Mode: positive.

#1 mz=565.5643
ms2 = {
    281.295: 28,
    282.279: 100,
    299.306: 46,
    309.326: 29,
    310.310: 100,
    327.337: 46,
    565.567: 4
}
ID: Likely N-[2-(hexadecanoylamino)ethyl]octadecanamide, CCCCCCCCCCCCCCCCCC(=O)NCCNC(=O)CCCCCCCCCCCCCCC or a close isomer (C36H72N2O2, [M+H]+). Likely class: Fatty Acyls. Estimated probability 0.73. Retention 3592 s.
Peak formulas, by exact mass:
- 281.295 C18H37N2+
- 282.279 C18H36NO+
- 299.306 C18H39N2O+
- 309.326 C20H41N2+
- 310.310 C20H40NO+
- 327.337 C20H43N2O+
- 565.567 C36H73N2O2+ (precursor)
Candidates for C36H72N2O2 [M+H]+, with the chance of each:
- 0.73 N-[2-(hexadecanoylamino)ethyl]octadecanamide, CCCCCCCCCCCCCCCCCC(=O)NCCNC(=O)CCCCCCCCCCCCCCC
- 0.27 something else

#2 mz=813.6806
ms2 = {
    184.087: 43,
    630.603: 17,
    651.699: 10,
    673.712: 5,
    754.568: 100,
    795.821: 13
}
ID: Best ion formula, uncertain: C47H94N2O6P+. This scan alone may not settle the call. Retention 3586 s.

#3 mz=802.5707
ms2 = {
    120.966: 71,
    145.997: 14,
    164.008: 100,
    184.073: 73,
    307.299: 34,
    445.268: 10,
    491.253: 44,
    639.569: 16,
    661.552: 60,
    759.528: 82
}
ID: Best ion formula, uncertain: C45H82NNaO7P+. Likely class: Glycerophospholipids. Estimated probability 0.88. Retention 3572 s.
Peak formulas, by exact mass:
- 145.997 C2H6NNaO3P+
- 164.008 C2H8NNaO4P+
- 307.299 C21H39O+
- 445.268 C21H43NaO6P+
- 491.253 C25H41NaO6P+
- 661.552 C43H74NaO3+
- 759.528 C43H77NaO7P+ (loss of C2H5N)

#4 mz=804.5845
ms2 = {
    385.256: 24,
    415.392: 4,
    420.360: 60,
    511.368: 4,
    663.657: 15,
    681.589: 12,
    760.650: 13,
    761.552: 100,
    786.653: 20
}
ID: Best ion formula, uncertain: C47H83NO7P+. This scan alone may not settle the call. Retention 3583 s.

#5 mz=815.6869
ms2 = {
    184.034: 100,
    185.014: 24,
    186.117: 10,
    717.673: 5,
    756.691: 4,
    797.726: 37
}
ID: Best ion formula, uncertain: C47H94N2O6P+. The selected precursor is its M+2 isotope peak. Retention 3592 s.

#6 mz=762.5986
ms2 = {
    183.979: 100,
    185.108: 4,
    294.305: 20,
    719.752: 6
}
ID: Best ion formula, uncertain: C42H85NO8P+. Estimated probability 0.74. Retention 3588 s.

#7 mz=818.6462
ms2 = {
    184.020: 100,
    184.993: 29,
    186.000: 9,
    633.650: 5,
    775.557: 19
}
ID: Likely the lipid HexCer 41:2;O2 (C47H89NO8, [M+Na]+). Another ion of the same compound would help confirm this. Estimated probability 0.87. Retention 3587 s.
Peak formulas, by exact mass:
- 186.000 C4H5NNaO6+

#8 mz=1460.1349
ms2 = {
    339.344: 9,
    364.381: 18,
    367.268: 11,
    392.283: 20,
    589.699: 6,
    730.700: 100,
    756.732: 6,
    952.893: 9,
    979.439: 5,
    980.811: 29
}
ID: Best ion formula, uncertain: C82H161N2O14P2+. Another ion of the same compound would help confirm this. Much of the strong signal is not assigned to this ion. Retention 3591 s.

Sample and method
Species: Mus musculus
Acquired on: LTQ Orbitrap Velos
Preparation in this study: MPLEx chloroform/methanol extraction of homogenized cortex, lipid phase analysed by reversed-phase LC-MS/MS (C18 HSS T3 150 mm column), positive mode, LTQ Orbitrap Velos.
Run details: method: LC-MS/MS lipidomics, positive mode, C18 150 mm; extract: MPLEx chloroform/methanol, lipid phase; strain: C57BL/6J; time: 2 days; material: brain cortex; treatment: West Nile virus E218A mutant
Title: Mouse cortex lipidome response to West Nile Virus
Tags: omics, lipidomics, WNV
